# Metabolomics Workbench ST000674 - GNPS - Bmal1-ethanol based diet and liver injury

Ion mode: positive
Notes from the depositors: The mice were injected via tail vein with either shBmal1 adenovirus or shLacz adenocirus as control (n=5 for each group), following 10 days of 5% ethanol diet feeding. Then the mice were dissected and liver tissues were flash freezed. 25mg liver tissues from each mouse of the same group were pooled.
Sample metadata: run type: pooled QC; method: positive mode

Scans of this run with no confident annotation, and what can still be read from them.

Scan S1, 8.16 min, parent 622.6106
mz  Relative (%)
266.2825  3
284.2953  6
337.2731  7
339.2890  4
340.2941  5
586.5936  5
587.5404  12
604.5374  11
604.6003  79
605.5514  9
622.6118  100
C40H80NO3+; most likely C40H79NO3 as [M+H]+. No structure assigned. Confidence 0.94.
Annotated peaks: m/z 284.2953 C18H38NO+; m/z 337.2731 C21H37O3+; m/z 339.2890 C21H39O3+; m/z 586.5936 C40H76NO+ (2 H2O lost); m/z 604.6003 C40H78NO2+ (H2O lost); m/z 622.6118 precursor

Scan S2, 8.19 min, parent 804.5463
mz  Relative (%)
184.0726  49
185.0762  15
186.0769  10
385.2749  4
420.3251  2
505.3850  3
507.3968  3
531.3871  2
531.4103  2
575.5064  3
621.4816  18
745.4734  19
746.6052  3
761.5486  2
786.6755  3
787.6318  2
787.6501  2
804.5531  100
Ion formula probably C44H80NNaO8P+. Confidence 0.73.
Annotated peaks: m/z 385.2749 C25H37O3+; m/z 505.3850 C29H54NaO5+; m/z 575.5064 C37H67O4+; m/z 745.4734 C41H71NaO8P+ (C3H9N lost); m/z 804.5531 precursor

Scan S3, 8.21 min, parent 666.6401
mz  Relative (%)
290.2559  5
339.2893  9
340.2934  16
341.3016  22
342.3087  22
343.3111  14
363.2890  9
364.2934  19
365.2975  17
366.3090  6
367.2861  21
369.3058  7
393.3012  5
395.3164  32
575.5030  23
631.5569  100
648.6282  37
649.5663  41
Ion formula probably C42H84NO4+. This spectrum alone may not be enough to confirm it. Some main peaks are unassigned, so the spectrum may be mixed.

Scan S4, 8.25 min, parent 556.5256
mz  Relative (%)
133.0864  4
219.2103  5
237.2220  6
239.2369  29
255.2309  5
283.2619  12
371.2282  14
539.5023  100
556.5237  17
Ion formula probably C34H70NO4+. Confidence 0.67.
Annotated peaks: m/z 219.2103 C16H27+; m/z 237.2220 C16H29O+; m/z 239.2369 C16H31O+; m/z 255.2309 C16H31O2+; m/z 283.2619 C18H35O2+; m/z 539.5023 C34H67O4+ (NH3 lost); m/z 556.5237 precursor
Candidates for C34H66O4 [M+NH4]+, with the chance of each: 0.13 CCCCCCCCCCCCCCCC(=O)OCCCCCCCCCCCCCCCC(=O)OCC (in silico); 0.03 16-octadecanoyloxyhexadecanoic acid, CCCCCCCCCCCCCCCCCC(=O)OCCCCCCCCCCCCCCCC(=O)O; 0.84 other

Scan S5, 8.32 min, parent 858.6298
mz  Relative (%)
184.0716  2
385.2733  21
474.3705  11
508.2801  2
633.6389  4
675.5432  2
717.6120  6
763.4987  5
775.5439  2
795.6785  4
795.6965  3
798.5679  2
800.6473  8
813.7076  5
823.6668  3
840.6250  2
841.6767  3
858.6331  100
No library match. No confident formula. Neutral losses: H2O to 840.6250, C2H8NO4P to 717.6120.

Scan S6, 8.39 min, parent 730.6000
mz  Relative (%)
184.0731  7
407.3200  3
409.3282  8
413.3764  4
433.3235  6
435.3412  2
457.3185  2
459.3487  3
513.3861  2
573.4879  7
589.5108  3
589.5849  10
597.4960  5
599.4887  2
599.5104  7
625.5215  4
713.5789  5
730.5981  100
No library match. No confident formula. Neutral losses: C2H8NO4P to 589.5849.

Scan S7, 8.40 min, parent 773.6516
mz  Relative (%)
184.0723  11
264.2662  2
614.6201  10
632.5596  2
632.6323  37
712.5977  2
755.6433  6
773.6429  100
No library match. No confident formula. Neutral losses: H2O to 755.6433, C2H8NO4P to 632.6323.

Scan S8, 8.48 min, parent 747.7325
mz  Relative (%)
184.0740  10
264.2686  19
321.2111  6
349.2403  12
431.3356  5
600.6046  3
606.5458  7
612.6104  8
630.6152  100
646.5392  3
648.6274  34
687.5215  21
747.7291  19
Tentatively the lipid Cer 48:3;O2 (C48H91NO3, [M+NH4]+). Confidence 0.62.
Annotated peaks: m/z 264.2686 C18H34N+; m/z 630.6152 C42H80NO2+ (C6H15NO lost); m/z 648.6274 C42H82NO3+ (C6H13N lost); m/z 747.7291 precursor
